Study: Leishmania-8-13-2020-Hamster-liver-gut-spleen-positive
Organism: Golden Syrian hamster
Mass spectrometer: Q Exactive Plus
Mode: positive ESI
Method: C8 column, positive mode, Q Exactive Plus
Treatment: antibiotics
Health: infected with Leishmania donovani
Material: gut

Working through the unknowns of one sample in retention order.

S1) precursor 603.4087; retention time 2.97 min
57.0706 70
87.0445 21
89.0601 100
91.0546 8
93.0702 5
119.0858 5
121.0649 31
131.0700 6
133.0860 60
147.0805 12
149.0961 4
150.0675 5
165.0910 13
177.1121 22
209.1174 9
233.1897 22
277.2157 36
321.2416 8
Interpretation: Tentatively Igepal CA, CC(C)(C)CC(C)(C)c1ccc(OCCOCCOCCOCCOCCOCCOCCOCCOCCO)cc1 (C32H58O10, [M+H]+). Likely class: Benzene and substituted derivatives. Confidence 0.58.
Structure candidates for C32H58O10 [M+H]+, most likely first: Igepal CA, CC(C)(C)CC(C)(C)c1ccc(OCCOCCOCCOCCOCCOCCOCCOCCOCCO)cc1, p=58%; other, p=42%
Assigned peaks: 57.0706 = C4H9+; 87.0445 = C4H7O2+; 89.0601 = C4H9O2+; 91.0546 = C7H7+; 93.0702 = C7H9+; 119.0858 = C9H11+; 121.0649 = C8H9O+; 131.0700 = C6H11O3+; 133.0860 = C6H13O3+; 147.0805 = C10H11O+; 149.0961 = C10H13O+; 165.0910 = C10H13O2+; 177.1121 = C8H17O4+; 209.1174 = C12H17O3+; 233.1897 = C16H25O+; 277.2157 = C18H29O2+; 321.2416 = C20H33O3+

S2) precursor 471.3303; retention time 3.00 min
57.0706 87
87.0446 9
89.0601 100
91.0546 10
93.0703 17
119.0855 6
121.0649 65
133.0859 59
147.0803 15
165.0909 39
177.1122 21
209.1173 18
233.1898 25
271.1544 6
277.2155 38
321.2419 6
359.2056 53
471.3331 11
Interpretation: Likely CC(C)(C)CC(C)(C)c1ccc(OCCOCCOCCOCCOCCOCCO)cc1 (C26H46O7, [M+H]+). Likely class: Benzene and substituted derivatives. Confidence 0.76.
Structure candidates for C26H46O7 [M+H]+, most likely first: CC(C)(C)CC(C)(C)c1ccc(OCCOCCOCCOCCOCCOCCO)cc1, p=76%; other, p=24%
Assigned peaks: 57.0706 = C4H9+ (piece *C(C)(C)C); 87.0446 = C4H7O2+; 91.0546 = C7H7+; 93.0703 = C7H9+; 119.0855 = C9H11+; 121.0649 = C8H9O+; 147.0803 = C10H11O+; 165.0909 = C10H13O2+; 209.1173 = C12H17O3+; 233.1898 = C16H25O+ (piece *CCOc1ccc(C(C)(C)CC(C)(C)C)cc1); 271.1544 = C14H23O5+; 277.2155 = C18H29O2+ (piece *CCOCCOc1ccc(C(C)(C)CC(C)(C)C)cc1); 321.2419 = C20H33O3+ (piece *CCOCCOCCOc1ccc(C(C)(C)CC(C)(C)C)cc1); 359.2056 = C18H31O7+ (piece *c1ccc(OCCOCCOCCOCCOCCOCCO)cc1); 471.3331 = precursor

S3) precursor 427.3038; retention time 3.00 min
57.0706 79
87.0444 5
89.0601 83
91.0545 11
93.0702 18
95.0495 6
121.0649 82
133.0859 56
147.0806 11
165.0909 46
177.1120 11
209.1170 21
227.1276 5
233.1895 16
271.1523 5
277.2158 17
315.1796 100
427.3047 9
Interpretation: Tentatively CC(C)(C)CC(C)(C)c1ccc(OCCOCCOCCOCCOCCO)cc1 (C24H42O6, [M+H]+). Likely class: Benzene and substituted derivatives. Confidence 0.70.
Structure candidates for C24H42O6 [M+H]+, most likely first: CC(C)(C)CC(C)(C)c1ccc(OCCOCCOCCOCCOCCO)cc1, p=70%; other, p=30%
Assigned peaks: 57.0706 = C4H9+; 87.0444 = C4H7O2+; 91.0545 = C7H7+; 93.0702 = C7H9+; 95.0495 = C6H7O+; 121.0649 = C8H9O+; 147.0806 = C10H11O+; 165.0909 = C10H13O2+; 209.1170 = C12H17O3+; 227.1276 = C12H19O4+; 233.1895 = C16H25O+; 277.2158 = C18H29O2+; 315.1796 = C16H27O6+; 427.3047 = precursor

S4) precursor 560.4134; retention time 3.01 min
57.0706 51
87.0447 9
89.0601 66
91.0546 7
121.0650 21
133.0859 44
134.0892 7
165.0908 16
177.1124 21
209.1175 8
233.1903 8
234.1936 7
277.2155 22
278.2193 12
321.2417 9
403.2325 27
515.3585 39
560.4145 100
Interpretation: Tentatively CCOCCOCCOCCOCCOCCOCCOCCOc1ccc(C(C)(C)CC(C)(C)C)cc1 (C30H54O8, [M+NH4]+). Likely class: Benzene and substituted derivatives. Confidence 0.53.
Structure candidates for C30H54O8 [M+NH4]+, most likely first: CCOCCOCCOCCOCCOCCOCCOCCOc1ccc(C(C)(C)CC(C)(C)C)cc1, p=53%; other, p=47%
Assigned peaks: 57.0706 = C4H9+; 87.0447 = C4H7O2+; 91.0546 = C7H7+; 121.0650 = C8H9O+; 165.0908 = C10H13O2+; 209.1175 = C12H17O3+; 233.1903 = C16H25O+; 277.2155 = C18H29O2+; 403.2325 = C20H35O8+; 515.3585 = C28H51O8+ (C2H7N lost); 560.4145 = precursor

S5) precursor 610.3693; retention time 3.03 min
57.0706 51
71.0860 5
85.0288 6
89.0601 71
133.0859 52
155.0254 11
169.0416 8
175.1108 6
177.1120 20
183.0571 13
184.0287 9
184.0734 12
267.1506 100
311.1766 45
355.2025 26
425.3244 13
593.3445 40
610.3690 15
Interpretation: Likely formula C29H56NO10P ([M+H]+, ion C29H57NO10P+). A better scan would help confirm this. Confidence 0.71.
Assigned peaks: 57.0706 = C4H9+; 71.0860 = C5H11+; 85.0288 = C4H5O2+; 89.0601 = C4H9O2+; 133.0859 = C6H13O3+; 177.1120 = C8H17O4+; 184.0734 = C5H15NO4P+; 311.1766 = C17H28O3P+; 593.3445 = C29H54O10P+ (NH3 lost); 610.3690 = precursor

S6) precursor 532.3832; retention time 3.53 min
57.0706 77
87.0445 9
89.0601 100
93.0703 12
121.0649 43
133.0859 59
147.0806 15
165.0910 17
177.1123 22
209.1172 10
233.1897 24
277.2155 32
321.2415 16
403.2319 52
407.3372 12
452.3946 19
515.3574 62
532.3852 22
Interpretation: Likely CC(C)(C)CC(C)(C)c1ccc(OCCOCCOCCOCCOCCOCCOCCO)cc1 (C28H50O8, [M+NH4]+). Likely class: Benzene and substituted derivatives. Confidence 0.75.
Structure candidates for C28H50O8 [M+NH4]+, most likely first: CC(C)(C)CC(C)(C)c1ccc(OCCOCCOCCOCCOCCOCCOCCO)cc1, p=75%; other, p=25%
Assigned peaks: 57.0706 = C4H9+ (piece *C(C)(C)C); 87.0445 = C4H7O2+; 93.0703 = C7H9+; 121.0649 = C8H9O+; 147.0806 = C10H11O+; 165.0910 = C10H13O2+; 209.1172 = C12H17O3+; 233.1897 = C16H25O+ (piece *CCOc1ccc(C(C)(C)CC(C)(C)C)cc1); 277.2155 = C18H29O2+ (piece *CCOCCOc1ccc(C(C)(C)CC(C)(C)C)cc1); 403.2319 = C20H35O8+ (piece *c1ccc(OCCOCCOCCOCCOCCOCCOCCO)cc1); 407.3372 = C22H47O6+; 515.3574 = C28H51O8+ (NH3 lost); 532.3852 = precursor

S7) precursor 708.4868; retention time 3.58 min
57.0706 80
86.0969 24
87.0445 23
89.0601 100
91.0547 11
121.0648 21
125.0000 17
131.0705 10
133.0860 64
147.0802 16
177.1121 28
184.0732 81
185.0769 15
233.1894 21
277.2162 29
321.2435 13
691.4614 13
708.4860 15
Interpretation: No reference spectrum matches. No formula scored well. Precursor loses NH3 to 691.4614. Small ions: 91.0547 C7H7+, 89.0601 C4H9O2+, 87.0445 C4H7O2+, 86.0969 C5H12N+, 57.0706 C4H9+. Commonly read as 89.0601 (polyethylene glycol unit), though other structures fit.

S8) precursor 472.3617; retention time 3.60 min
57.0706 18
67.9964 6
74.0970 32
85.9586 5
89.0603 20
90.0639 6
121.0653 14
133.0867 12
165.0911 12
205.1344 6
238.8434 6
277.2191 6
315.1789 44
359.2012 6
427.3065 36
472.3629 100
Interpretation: Best ion formula, uncertain: C26H50NO6+. Confidence 0.59.
Assigned peaks: 57.0706 = C4H9+; 121.0653 = C8H9O+; 165.0911 = C10H13O2+; 427.3065 = C24H43O6+ (C2H7N lost); 472.3629 = precursor

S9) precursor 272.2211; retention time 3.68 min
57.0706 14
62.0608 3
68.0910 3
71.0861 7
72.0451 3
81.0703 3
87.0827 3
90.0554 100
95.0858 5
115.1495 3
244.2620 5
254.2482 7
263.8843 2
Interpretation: Likely formula C15H29NO3 ([M+H]+, ion C15H30NO3+). Likely class: Carboxylic acids and derivatives. Confidence 0.94.
Structure candidates for C15H29NO3 [M+H]+, most likely first: 2-(dodecanoylamino)propanoic acid, CCCCCCCCCCCC(=O)NC(C)C(=O)O, p=30%; N-Dodecanoyl-N-methylglycine, CCCCCCCCCCCC(=O)N(C)CC(=O)O, p=13%; other, p=57%
Assigned peaks: 57.0706 = C4H9+; 71.0861 = C5H11+; 90.0554 = C3H8NO2+; 95.0858 = C7H11+

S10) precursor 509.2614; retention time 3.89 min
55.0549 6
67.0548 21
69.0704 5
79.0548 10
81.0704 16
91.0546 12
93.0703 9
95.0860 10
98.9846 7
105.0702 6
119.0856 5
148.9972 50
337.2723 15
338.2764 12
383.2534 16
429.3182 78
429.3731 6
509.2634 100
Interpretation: Likely formula C25H43O7P ([M+Na]+, ion C25H43NaO7P+). This ion alone may not settle the call. Confidence 0.75.
Assigned peaks: 55.0549 = C4H7+; 67.0548 = C5H7+; 69.0704 = C5H9+; 79.0548 = C6H7+; 81.0704 = C6H9+; 91.0546 = C7H7+; 93.0703 = C7H9+; 95.0860 = C7H11+; 105.0702 = C8H9+; 119.0856 = C9H11+; 148.9972 = C2H7NaO4P+; 337.2723 = C19H38NaO3+; 509.2634 = precursor

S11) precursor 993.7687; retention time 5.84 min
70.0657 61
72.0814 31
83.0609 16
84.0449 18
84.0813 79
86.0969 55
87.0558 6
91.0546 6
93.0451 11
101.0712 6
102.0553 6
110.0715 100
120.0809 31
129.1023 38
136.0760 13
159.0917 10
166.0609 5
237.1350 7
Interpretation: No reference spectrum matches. No formula scored well. Small ions: 159.0917 C10H11N2+, 120.0809 C8H10N+, 110.0715 C5H8N3+, 102.0553 C4H8NO2+, 101.0712 C4H9N2O+, 93.0451 C5H5N2+, 91.0546 C7H7+, 87.0558 C3H7N2O+, 86.0969 C5H12N+, 84.0813 C5H10N+, 84.0449 C4H6NO+, 83.0609 C4H7N2+, 72.0814 C4H10N+, 70.0657 C4H8N+. Commonly read as 120.0809 (phenylalanine immonium), 110.0715 (histidine immonium), 86.0969 (leucine or isoleucine immonium), though other structures fit.

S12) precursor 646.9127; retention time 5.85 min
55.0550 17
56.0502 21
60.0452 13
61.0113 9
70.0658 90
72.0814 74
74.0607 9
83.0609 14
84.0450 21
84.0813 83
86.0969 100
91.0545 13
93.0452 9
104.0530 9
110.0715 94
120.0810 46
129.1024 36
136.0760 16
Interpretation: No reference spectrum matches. No formula scored well. Small ions: 120.0810 C8H10N+, 110.0715 C5H8N3+, 93.0452 C5H5N2+, 91.0545 C7H7+, 86.0969 C5H12N+, 84.0813 C5H10N+, 84.0450 C4H6NO+, 83.0609 C4H7N2+, 74.0607 C3H8NO+, 72.0814 C4H10N+, 70.0658 C4H8N+, 60.0452 C2H6NO+, 56.0502 C3H6N+, 55.0550 C4H7+. Commonly read as 120.0810 (phenylalanine immonium), 110.0715 (histidine immonium), 84.0813 (lysine or pipecolate immonium), though other structures fit.

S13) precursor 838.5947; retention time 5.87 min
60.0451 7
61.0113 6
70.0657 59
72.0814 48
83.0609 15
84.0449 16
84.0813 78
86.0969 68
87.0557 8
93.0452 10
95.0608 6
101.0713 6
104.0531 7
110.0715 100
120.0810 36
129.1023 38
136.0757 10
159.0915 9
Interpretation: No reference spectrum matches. No formula scored well. Small ions: 159.0915 C10H11N2+, 120.0810 C8H10N+, 110.0715 C5H8N3+, 101.0713 C4H9N2O+, 95.0608 C5H7N2+, 93.0452 C5H5N2+, 87.0557 C3H7N2O+, 86.0969 C5H12N+, 84.0813 C5H10N+, 84.0449 C4H6NO+, 83.0609 C4H7N2+, 72.0814 C4H10N+, 70.0657 C4H8N+, 60.0451 C2H6NO+. Commonly read as 120.0810 (phenylalanine immonium), 110.0715 (histidine immonium), 86.0969 (leucine or isoleucine immonium), though other structures fit.

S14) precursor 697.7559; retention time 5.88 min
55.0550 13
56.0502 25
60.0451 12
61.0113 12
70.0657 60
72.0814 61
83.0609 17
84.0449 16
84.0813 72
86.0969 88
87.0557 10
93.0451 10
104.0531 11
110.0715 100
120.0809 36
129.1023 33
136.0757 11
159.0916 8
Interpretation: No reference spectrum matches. No formula scored well. Small ions: 159.0916 C10H11N2+, 120.0809 C8H10N+, 110.0715 C5H8N3+, 93.0451 C5H5N2+, 87.0557 C3H7N2O+, 86.0969 C5H12N+, 84.0813 C5H10N+, 84.0449 C4H6NO+, 83.0609 C4H7N2+, 72.0814 C4H10N+, 70.0657 C4H8N+, 60.0451 C2H6NO+, 56.0502 C3H6N+, 55.0550 C4H7+. Commonly read as 120.0809 (phenylalanine immonium), 110.0715 (histidine immonium), 86.0969 (leucine or isoleucine immonium), though other structures fit.

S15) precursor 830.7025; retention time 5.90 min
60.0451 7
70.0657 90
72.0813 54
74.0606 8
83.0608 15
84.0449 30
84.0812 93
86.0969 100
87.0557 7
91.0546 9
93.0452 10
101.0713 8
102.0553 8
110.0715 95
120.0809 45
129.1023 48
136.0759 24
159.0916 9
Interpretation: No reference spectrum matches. No formula scored well. Small ions: 159.0916 C10H11N2+, 120.0809 C8H10N+, 110.0715 C5H8N3+, 102.0553 C4H8NO2+, 101.0713 C4H9N2O+, 93.0452 C5H5N2+, 91.0546 C7H7+, 87.0557 C3H7N2O+, 86.0969 C5H12N+, 84.0812 C5H10N+, 84.0449 C4H6NO+, 83.0608 C4H7N2+, 74.0606 C3H8NO+, 72.0813 C4H10N+, 70.0657 C4H8N+, 60.0451 C2H6NO+. Commonly read as 120.0809 (phenylalanine immonium), 110.0715 (histidine immonium), 84.0812 (lysine or pipecolate immonium), though other structures fit.
